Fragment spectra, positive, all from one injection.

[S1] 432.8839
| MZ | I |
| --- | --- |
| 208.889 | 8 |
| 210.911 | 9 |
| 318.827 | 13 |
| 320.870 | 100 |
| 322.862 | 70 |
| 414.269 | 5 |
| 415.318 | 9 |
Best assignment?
Likely inorganic or metal-containing ion. A better scan would help confirm this. (p = 0.78). RT 74.9 min.

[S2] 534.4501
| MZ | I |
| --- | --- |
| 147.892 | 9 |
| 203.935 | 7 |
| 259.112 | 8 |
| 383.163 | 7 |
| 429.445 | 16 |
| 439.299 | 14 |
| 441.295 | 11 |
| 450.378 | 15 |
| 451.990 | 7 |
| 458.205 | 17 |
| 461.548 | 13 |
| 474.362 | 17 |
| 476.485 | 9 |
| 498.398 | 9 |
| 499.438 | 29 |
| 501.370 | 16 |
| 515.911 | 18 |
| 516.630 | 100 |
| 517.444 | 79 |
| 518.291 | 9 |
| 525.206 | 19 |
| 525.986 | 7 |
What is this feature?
Ion formula probably C33H60NO4+. Much of the strong signal is not assigned to this ion. RT 74.9 min.

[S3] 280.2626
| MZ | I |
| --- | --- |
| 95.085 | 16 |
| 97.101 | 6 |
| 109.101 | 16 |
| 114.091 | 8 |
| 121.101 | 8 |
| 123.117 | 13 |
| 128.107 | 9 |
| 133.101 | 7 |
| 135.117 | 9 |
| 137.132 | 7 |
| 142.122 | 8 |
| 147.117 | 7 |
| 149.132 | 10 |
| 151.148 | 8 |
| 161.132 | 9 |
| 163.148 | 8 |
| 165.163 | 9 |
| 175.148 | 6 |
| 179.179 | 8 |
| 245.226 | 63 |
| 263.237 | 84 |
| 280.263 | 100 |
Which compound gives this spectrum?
Tentatively the lipid FA 18:2 amide (C18H33NO, [M+H]+). (p = 0.65). RT 75.0 min.
Peaks:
  95.085 C7H11+
  97.101 C7H13+
  109.101 C8H13+
  114.091 C6H12NO+
  121.101 C9H13+
  123.117 C9H15+
  128.107 C7H14NO+
  133.101 C10H13+
  135.117 C10H15+
  137.132 C10H17+
  142.122 C8H16NO+
  147.117 C11H15+
  149.132 C11H17+
  151.148 C11H19+
  163.148 C12H19+
  165.163 C12H21+
  179.179 C13H23+
  245.226 C18H29+
  263.237 C18H31O+
  280.263 C18H34NO+ precursor

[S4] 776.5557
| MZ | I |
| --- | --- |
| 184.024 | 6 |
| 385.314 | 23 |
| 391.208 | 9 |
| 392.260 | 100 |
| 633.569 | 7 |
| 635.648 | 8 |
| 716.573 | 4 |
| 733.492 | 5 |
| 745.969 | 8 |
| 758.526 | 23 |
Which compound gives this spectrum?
Tentatively the lipid PE 40:5 (C45H80NO8P, [M+H-H2O]+). A better scan would help confirm this. (p = 0.69). RT 75.1 min.
Peaks:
  392.260 C26H34NO2+
  758.526 C45H75O7P+•

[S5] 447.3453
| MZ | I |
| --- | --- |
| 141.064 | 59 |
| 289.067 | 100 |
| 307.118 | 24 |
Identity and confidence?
Ion formula probably C28H47O4+. A better scan would help confirm this. Much of the strong signal is not assigned to this ion. RT 75.1 min.

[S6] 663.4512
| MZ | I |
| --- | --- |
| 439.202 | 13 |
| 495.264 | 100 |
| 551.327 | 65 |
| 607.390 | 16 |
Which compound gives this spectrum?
[M+H]+ of C42H63O4P, probably Tris(2,4-di-tert-butylphenyl)phosphate, CC(C)(C)c1ccc(OP(=O)(Oc2ccc(C(C)(C)C)cc2C(C)(C)C)Oc2ccc(C(C)(C)C)cc2C(C)(C)C)c(C(C)(C)C)c1. (p = 0.80). RT 75.1 min.
Ranked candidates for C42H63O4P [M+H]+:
  Tris(2,4-di-tert-butylphenyl)phosphate, CC(C)(C)c1ccc(OP(=O)(Oc2ccc(C(C)(C)C)cc2C(C)(C)C)Oc2ccc(C(C)(C)C)cc2C(C)(C)C)c(C(C)(C)C)c1, p=80%
  tris(3,5-ditert-butylphenyl) phosphate, CC(C)(C)c1cc(OP(=O)(Oc2cc(C(C)(C)C)cc(C(C)(C)C)c2)Oc2cc(C(C)(C)C)cc(C(C)(C)C)c2)cc(C(C)(C)C)c1, p=4%
  none of these, p=16%
Peaks:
  439.202 C26H32O4P+
  495.264 C30H40O4P+
  551.327 C34H48O4P+
  607.390 C38H56O4P+

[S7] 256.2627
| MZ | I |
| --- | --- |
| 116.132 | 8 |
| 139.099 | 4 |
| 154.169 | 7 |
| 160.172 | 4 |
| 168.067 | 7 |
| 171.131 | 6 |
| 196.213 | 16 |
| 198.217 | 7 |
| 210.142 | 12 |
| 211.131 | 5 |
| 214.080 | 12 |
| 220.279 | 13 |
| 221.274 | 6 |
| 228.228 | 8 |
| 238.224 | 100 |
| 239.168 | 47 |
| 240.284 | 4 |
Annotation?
Ion formula probably C16H34NO+. RT 75.2 min.

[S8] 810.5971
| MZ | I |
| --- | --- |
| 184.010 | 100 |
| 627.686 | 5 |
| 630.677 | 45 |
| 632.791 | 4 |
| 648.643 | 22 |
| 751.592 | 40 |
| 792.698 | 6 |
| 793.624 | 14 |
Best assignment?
Ion formula probably C46H85NO8P+. RT 75.2 min.

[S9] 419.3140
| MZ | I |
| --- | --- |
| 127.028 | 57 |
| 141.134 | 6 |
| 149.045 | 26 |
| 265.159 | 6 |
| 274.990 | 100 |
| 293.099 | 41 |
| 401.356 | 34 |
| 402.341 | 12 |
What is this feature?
Composition C26H43O4+; not identified further. A better scan would help confirm this. Much of the strong signal is not assigned to this ion. RT 75.2 min.

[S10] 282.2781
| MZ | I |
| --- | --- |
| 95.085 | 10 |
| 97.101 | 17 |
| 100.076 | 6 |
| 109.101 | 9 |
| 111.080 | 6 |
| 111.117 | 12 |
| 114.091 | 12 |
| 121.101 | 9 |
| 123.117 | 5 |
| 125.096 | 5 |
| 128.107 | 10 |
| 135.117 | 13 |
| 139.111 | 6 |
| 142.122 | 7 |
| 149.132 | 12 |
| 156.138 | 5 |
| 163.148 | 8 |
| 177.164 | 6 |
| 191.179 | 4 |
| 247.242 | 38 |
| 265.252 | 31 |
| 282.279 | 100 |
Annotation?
Tentatively the lipid FA 18:1 amide (C18H35NO, [M+H]+). (p = 0.50). RT 75.2 min.
Peaks:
  95.085 C7H11+
  97.101 C7H13+
  100.076 C5H10NO+
  109.101 C8H13+
  111.080 C7H11O+
  111.117 C8H15+
  114.091 C6H12NO+
  121.101 C9H13+
  123.117 C9H15+
  125.096 C8H13O+
  128.107 C7H14NO+
  135.117 C10H15+
  139.111 C9H15O+
  142.122 C8H16NO+
  149.132 C11H17+
  156.138 C9H18NO+
  247.242 C18H31+
  265.252 C18H33O+
  282.279 C18H36NO+ precursor

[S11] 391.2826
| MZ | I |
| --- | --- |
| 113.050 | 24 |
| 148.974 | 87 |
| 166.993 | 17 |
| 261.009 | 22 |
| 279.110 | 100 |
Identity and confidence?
Ion formula probably C24H39O4+. A better scan would help confirm this. Much of the strong signal is not assigned to this ion. RT 75.5 min.

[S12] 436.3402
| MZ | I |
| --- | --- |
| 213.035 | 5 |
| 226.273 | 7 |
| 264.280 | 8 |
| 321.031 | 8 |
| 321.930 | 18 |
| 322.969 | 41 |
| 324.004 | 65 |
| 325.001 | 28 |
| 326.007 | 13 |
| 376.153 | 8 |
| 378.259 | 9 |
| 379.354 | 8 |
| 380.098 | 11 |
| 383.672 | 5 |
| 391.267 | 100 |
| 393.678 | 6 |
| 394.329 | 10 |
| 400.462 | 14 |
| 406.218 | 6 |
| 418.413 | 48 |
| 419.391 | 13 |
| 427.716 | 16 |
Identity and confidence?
Ion formula probably C26H46NO4+. Much of the strong signal is not assigned to this ion. RT 75.6 min.

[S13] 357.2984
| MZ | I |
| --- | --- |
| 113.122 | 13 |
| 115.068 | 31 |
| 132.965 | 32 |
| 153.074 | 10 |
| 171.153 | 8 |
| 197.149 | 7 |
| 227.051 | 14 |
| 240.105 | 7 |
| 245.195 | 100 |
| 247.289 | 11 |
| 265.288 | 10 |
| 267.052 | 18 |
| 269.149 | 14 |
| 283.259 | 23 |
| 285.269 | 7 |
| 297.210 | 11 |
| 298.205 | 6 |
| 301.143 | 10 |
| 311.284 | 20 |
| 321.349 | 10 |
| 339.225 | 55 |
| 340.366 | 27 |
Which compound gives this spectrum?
Ion formula probably C21H41O4+. A better scan would help confirm this. Much of the strong signal is not assigned to this ion. RT 75.6 min.

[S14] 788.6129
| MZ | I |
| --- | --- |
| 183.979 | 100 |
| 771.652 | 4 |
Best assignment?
Likely the lipid PC 36:1 (C44H86NO8P, [M+H]+). (p = 0.72). RT 75.7 min.

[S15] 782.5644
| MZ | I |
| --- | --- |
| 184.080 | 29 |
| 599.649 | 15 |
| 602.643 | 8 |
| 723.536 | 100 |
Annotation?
Ion formula probably C42H82NNaO8P+. A better scan would help confirm this. RT 75.8 min.

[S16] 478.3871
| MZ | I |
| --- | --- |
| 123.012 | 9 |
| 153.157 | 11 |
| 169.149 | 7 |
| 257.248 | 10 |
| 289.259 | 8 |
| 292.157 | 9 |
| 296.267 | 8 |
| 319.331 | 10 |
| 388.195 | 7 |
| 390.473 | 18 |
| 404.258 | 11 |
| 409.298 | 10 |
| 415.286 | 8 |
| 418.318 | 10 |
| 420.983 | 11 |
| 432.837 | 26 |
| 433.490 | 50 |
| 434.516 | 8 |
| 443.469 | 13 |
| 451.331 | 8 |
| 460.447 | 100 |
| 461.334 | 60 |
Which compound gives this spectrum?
Ion formula probably C29H52NO4+. Much of the strong signal is not assigned to this ion. RT 75.9 min.

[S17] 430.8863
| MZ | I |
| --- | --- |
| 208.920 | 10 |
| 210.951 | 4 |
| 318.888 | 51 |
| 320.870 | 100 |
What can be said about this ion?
Likely inorganic or metal-containing ion. (p = 0.80). RT 75.9 min.

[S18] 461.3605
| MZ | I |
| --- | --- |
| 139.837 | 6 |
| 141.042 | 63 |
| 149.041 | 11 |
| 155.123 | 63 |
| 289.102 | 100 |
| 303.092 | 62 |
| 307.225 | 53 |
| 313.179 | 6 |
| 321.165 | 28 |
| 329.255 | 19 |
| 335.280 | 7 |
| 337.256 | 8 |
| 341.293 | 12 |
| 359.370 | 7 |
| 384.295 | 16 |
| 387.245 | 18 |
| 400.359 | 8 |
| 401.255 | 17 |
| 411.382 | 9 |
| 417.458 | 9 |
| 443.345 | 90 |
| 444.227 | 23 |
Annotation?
Ion formula probably C29H49O4+. Much of the strong signal is not assigned to this ion. RT 76.0 min.

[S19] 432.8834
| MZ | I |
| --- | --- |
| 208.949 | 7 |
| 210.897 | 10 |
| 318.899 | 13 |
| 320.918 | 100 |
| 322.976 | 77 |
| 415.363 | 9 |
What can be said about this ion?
Likely inorganic or metal-containing ion. (p = 0.65). RT 76.0 min.

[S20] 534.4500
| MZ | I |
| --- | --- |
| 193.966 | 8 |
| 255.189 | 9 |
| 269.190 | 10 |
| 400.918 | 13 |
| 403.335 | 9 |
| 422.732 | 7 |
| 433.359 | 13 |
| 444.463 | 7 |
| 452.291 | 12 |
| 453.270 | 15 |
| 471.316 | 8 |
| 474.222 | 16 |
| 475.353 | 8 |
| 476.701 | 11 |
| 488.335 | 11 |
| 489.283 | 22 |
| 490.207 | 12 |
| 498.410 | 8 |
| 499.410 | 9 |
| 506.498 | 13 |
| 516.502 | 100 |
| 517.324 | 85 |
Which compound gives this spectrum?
Ion formula probably C33H60NO4+. Much of the strong signal is not assigned to this ion. RT 76.1 min.

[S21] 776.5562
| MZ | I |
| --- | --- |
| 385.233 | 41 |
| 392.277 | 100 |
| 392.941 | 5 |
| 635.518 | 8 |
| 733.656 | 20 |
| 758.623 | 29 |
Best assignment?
Tentatively the lipid PE 40:5 (C45H80NO8P, [M+H-H2O]+). (p = 0.58). RT 76.2 min.
Peaks:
  385.233 C17H38O7P+
  392.277 C23H38NO4+

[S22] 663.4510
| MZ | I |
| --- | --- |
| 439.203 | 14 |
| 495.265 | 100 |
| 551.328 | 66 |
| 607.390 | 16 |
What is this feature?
[M+H]+ of C42H63O4P, probably Tris(2,4-di-tert-butylphenyl)phosphate, CC(C)(C)c1ccc(OP(=O)(Oc2ccc(C(C)(C)C)cc2C(C)(C)C)Oc2ccc(C(C)(C)C)cc2C(C)(C)C)c(C(C)(C)C)c1. (p = 0.80). RT 76.3 min.
Ranked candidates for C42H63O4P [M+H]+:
  Tris(2,4-di-tert-butylphenyl)phosphate, CC(C)(C)c1ccc(OP(=O)(Oc2ccc(C(C)(C)C)cc2C(C)(C)C)Oc2ccc(C(C)(C)C)cc2C(C)(C)C)c(C(C)(C)C)c1, p=80%
  tris(3,5-ditert-butylphenyl) phosphate, CC(C)(C)c1cc(OP(=O)(Oc2cc(C(C)(C)C)cc(C(C)(C)C)c2)Oc2cc(C(C)(C)C)cc(C(C)(C)C)c2)cc(C(C)(C)C)c1, p=4%
  none of these, p=16%
Peaks:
  439.203 C26H32O4P+
  495.265 C30H40O4P+
  551.328 C34H48O4P+
  607.390 C38H56O4P+

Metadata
Sample origin: Mus musculus
Acquired on: LTQ Orbitrap Velos
Extract: MPLEx chloroform/methanol, lipid phase
Material: brain cortex
Strain: C57BL/6J
Method: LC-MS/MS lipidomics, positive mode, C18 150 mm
Time: 1 days
Treatment: mock (PBS)
Study: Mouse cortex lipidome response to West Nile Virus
Tags: omics, lipidomics, WNV
